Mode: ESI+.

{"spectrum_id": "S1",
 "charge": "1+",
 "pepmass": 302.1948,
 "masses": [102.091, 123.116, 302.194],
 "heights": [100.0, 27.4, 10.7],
 "assignment": ["C5H12NO+", "C9H15+ (loss of C6H13NO5)", "precursor"]}
ID: [M+H]+ of C15H27NO5; a weak lead is CC1(C)CC(OC(=O)CCC(=O)O)CC(C)(C)N1CCO or something close to it. Confidence 0.51. Retention time: 206 s. Collision energy 22.
Ranked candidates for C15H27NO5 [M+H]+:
CC1(C)CC(OC(=O)CCC(=O)O)CC(C)(C)N1CCO: 45%
CCON1C(C)(C)CC(OC(=O)CCC(=O)O)CC1(C)C: 10%
CC(O)N1C(C)(C)CC(OC(=O)CCC(=O)O)CC1(C)C: 5%
something else: 40%

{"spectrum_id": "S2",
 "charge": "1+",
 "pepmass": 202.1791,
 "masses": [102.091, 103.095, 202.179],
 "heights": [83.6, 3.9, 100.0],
 "assignment": ["C5H12NO+ (loss of C6H12O)", "", "precursor"]}
ID: [M+H]+ of C11H23NO2; a weak lead is 4-Hydroxy-1-(2-hydroxyethyl)-2,2,6,6-tetramethylpiperidine, CC1(C)CC(O)CC(C)(C)N1CCO or something close to it. Class: Piperidines. Confidence 0.60. Retention time: 211 s. Collision energy 14.
Ranked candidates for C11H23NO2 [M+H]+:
4-Hydroxy-1-(2-hydroxyethyl)-2,2,6,6-tetramethylpiperidine, CC1(C)CC(O)CC(C)(C)N1CCO: 47%
1-(2-hydroxyethyl)-2,2,5,6-tetramethylpiperidin-4-ol, CC1C(O)CC(C)(C)N(CCO)C1C: 4%
1-hydroxy-2,2,6-trimethyl-6-propylpiperidin-4-ol, CCCC1(C)CC(O)CC(C)(C)N1O: 4%
something else: 45%

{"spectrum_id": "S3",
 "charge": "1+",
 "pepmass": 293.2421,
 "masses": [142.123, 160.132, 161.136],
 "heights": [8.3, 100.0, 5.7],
 "assignment": ["C8H16NO+ (loss of C6H17NO3)", "C8H18NO2+ (loss of C6H15NO2)", ""]}
ID: [M+H]+ of C14H32N2O4; best candidate, uncertain: Edetol, CC(O)CN(CCN(CC(C)O)CC(C)O)CC(C)O. Class: Organonitrogen compounds. Confidence 0.53. Retention time: 203 s. Collision energy 21.
Ranked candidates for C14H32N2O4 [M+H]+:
Edetol, CC(O)CN(CCN(CC(C)O)CC(C)O)CC(C)O: 53%
something else: 47%

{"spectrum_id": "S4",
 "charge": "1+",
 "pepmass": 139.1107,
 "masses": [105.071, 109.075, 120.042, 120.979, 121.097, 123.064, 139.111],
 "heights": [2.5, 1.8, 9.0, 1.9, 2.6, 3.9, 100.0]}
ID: Best ion formula, uncertain: C9H15O+. A better scan would help confirm this. Retention time: 201 s. Collision energy 9.

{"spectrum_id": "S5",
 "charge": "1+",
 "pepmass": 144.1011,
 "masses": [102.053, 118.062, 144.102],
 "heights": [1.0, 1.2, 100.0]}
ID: Ion formula C7H14NO2+; adduct and structure open. A better scan would help confirm this. Retention time: 200 s. Collision energy 9.

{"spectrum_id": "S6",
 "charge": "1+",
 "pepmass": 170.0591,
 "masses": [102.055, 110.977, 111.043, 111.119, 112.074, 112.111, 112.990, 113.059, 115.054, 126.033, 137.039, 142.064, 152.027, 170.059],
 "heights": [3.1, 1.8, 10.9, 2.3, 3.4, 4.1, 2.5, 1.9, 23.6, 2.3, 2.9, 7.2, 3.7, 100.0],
 "assignment": ["", "", "", "", "", "", "", "", "C9H7+ (loss of C2HNO)", "", "", "C10H8N+ (loss of CO)", "", "precursor"]}
ID: Best ion formula, uncertain: C11H8NO+. Confidence 0.86. Retention time: 207 s. Collision energy 11.

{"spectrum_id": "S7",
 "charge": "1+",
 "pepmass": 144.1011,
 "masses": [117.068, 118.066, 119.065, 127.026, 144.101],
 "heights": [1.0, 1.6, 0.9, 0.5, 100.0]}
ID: Ion formula C7H14NO2+; adduct and structure open. Retention time: 211 s. Collision energy 9.

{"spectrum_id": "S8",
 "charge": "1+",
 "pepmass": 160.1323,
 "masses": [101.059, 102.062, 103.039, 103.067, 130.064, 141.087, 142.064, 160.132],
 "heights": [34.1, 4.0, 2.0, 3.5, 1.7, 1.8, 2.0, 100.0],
 "assignment": ["C5H9O2+ (loss of C3H9N)", "", "", "", "", "", "", "precursor"]}
ID: Ion formula C8H18NO2+; adduct and structure open. A better scan would help confirm this. Confidence 0.98. Retention time: 200 s. Collision energy 10.

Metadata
Organism or sample type: Homo sapiens
Acquired on: Agilent 6550 QTOF
Run details: material: follicular fluid; method: RPLC positive mode; clinical group: unexplained infertility; fertility status: UI; sample source: Follicular fluid
Data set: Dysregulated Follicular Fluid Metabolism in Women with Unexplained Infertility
